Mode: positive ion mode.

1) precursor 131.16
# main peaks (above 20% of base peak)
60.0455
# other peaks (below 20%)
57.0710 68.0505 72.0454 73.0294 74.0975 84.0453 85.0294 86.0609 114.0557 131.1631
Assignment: No formula scored well. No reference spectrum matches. Retention 5.2 min.

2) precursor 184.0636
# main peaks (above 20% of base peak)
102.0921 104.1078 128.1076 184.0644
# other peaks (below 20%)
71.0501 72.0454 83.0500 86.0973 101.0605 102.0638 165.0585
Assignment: By mass alone: 104.1078 C5H14NO+, 102.0921 C5H12NO+, 86.0973 C5H12N+. Possible markers: 104.1078 (choline). No formula scored well. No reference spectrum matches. Retention 5.2 min.

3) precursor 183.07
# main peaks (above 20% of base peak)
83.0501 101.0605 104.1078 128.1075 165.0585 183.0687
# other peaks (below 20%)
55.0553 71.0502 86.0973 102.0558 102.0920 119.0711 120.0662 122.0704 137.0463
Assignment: No formula scored well. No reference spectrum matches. Retention 5.3 min.

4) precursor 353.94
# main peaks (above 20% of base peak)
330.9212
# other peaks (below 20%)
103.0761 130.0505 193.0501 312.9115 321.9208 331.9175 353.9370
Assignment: Reads as inorganic or metal-containing ion. Confidence 0.80. Retention 5.3 min.

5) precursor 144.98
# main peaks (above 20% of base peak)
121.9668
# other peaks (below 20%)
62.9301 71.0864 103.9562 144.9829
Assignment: Reads as inorganic or metal-containing ion. Confidence 0.80. Retention 5.3 min.

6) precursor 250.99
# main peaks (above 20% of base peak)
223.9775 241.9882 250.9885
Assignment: Reads as inorganic or metal-containing ion. Confidence 0.80. Retention 5.3 min.

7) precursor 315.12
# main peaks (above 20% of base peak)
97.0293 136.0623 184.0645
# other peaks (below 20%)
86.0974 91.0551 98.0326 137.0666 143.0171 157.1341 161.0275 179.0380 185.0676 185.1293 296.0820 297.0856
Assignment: By mass alone: 157.1341 C8H17N2O+, 136.0623 C5H6N5+, 97.0293 C5H5O2+. Possible markers: 136.0623 (protonated adenine). No formula scored well. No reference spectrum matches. Retention 5.3 min.

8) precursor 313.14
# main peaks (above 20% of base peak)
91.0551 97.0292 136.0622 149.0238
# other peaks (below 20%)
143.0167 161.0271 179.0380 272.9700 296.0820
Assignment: By mass alone: 136.0622 C5H6N5+, 97.0292 C5H5O2+, 91.0551 C7H7+. Possible markers: 136.0622 (protonated adenine), 91.0551 (benzyl or tropylium). No formula scored well. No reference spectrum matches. Retention 5.3 min.

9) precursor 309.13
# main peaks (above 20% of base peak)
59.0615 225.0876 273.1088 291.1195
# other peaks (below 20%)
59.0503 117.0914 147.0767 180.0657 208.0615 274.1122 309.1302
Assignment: By mass alone: 147.0767 C5H11N2O3+. No formula scored well. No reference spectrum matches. Retention 5.3 min.

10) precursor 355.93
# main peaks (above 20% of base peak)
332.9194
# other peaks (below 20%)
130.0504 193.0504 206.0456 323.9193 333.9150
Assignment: Reads as inorganic or metal-containing ion. This scan alone may not settle the call. Confidence 0.78. Retention 5.4 min.

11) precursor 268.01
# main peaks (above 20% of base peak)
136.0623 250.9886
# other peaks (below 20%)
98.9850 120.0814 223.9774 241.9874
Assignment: Reads as inorganic or metal-containing ion. Confidence 0.80. Retention 5.4 min.

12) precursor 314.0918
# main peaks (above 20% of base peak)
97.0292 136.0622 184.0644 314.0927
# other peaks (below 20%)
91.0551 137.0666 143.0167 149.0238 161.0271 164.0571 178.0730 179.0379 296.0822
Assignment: By mass alone: 136.0622 C5H6N5+, 97.0292 C5H5O2+, 91.0551 C7H7+. Possible markers: 136.0622 (protonated adenine), 91.0551 (benzyl or tropylium). No formula scored well. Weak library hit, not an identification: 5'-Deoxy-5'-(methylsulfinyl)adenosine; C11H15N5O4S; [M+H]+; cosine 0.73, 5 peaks. Retention 5.4 min.

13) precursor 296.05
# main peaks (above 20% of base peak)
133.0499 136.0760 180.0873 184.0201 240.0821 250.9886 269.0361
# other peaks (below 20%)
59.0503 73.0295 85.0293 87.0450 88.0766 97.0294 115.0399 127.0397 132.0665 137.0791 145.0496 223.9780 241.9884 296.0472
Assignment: By mass alone: 115.0399 C5H7O3+, 88.0766 C4H10NO+, 85.0293 C4H5O2+, 73.0295 C3H5O2+. No formula scored well. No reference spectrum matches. Retention 5.4 min.

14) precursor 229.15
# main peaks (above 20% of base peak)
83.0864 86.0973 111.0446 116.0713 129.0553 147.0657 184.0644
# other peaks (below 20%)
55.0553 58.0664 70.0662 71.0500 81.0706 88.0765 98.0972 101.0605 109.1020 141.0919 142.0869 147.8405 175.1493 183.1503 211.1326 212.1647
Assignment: By mass alone: 98.0972 C6H12N+, 86.0973 C5H12N+, 70.0662 C4H8N+. Possible markers: 86.0973 (leucine or isoleucine immonium). No formula scored well. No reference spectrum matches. Retention 5.5 min.

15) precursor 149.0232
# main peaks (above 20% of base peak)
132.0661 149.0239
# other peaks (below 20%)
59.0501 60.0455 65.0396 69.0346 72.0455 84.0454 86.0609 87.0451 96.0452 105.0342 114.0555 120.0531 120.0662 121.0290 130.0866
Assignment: No formula scored well. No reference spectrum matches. Retention 5.5 min.

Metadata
Sample origin: Avena barbata
MS platform: Q Exactive
Study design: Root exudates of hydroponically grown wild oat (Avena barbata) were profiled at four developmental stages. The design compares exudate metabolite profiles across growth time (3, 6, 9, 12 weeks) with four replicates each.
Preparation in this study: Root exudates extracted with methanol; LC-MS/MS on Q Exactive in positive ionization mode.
Sample: material: root exudate; setting: hydroponic culture; method: positive mode, MS/MS, Q Exactive; extract: methanol; time: 9 weeks
Dataset: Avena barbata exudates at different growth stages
